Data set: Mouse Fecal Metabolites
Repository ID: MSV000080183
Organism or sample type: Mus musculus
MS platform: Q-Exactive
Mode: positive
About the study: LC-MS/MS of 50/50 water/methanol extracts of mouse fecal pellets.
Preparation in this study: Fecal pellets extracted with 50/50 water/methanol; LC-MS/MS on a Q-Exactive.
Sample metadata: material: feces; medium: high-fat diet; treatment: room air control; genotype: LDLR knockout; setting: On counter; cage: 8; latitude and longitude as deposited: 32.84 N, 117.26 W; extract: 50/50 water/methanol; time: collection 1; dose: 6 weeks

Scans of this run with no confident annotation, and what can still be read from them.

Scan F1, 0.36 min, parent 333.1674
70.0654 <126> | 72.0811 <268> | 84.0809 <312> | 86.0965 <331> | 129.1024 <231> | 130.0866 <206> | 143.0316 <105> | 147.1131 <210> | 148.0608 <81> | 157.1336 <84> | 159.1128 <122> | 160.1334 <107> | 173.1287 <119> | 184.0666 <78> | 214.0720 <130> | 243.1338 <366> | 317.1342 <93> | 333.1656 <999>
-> Mass differences fit C8H13NO5 to 130.0866. By mass alone: 86.0965 C5H12N+, 84.0809 C5H10N+, 72.0811 C4H10N+, 70.0654 C4H8N+. Commonly read as 86.0965 (leucine or isoleucine immonium), 84.0809 (lysine or pipecolate immonium), 70.0654 (proline immonium), though other structures fit. No formula scored well. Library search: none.

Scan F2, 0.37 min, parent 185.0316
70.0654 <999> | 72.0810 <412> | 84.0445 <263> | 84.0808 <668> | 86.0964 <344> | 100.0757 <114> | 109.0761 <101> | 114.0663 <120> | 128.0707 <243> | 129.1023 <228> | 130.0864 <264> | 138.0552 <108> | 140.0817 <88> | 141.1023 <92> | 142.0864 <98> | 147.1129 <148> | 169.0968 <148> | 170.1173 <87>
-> No formula scored well. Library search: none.

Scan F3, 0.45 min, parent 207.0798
56.0500 <517> C3H6N+ (C4H9NO3S lost) | 60.0449 <241> C2H6NO+ (C5H9NO2S lost) | 70.0654 <420> C4H8N+ (C3H7NO3S lost) | 72.0811 <562> C4H10N+ (C3H5NO3S lost) | 74.0603 <223> C3H8NO+ (C4H7NO2S lost) | 84.0445 <201> C4H6NO+ (C3H9NO2S lost) | 84.0809 <699> C5H10N+ (C2H5NO3S lost) | 86.0965 <645> C5H12N+ (C2H3NO3S lost) | 104.0529 <999> C4H10NS+ (C3H5NO3 lost) | 113.0710 <547> C5H9N2O+ (C2H6O2S lost) | 114.0915 <195> C6H12NO+ (CH3NO2S lost) | 129.1024 <347> C6H13N2O+ (CH2O2S lost) | 130.0865 <199> C6H12NO2+ (CH3NOS lost) | 133.0320 <528> C5H9O2S+ (C2H6N2O lost) | 150.0584 <533> C5H12NO2S+ (C2H3NO lost) | 159.0764 <484> C6H11N2O3+ (CH4S lost) | 162.0938 <260> | 179.1178 <198>
-> Ion formula probably C7H15N2O3S+. This spectrum alone may not be enough to confirm it. (p = 0.71).
Structure candidates for C7H14N2O3S [M+H]+, most likely first: Glycylmethionine, CSCCC(NC(=O)CN)C(=O)O (0.43) | something else (0.57)
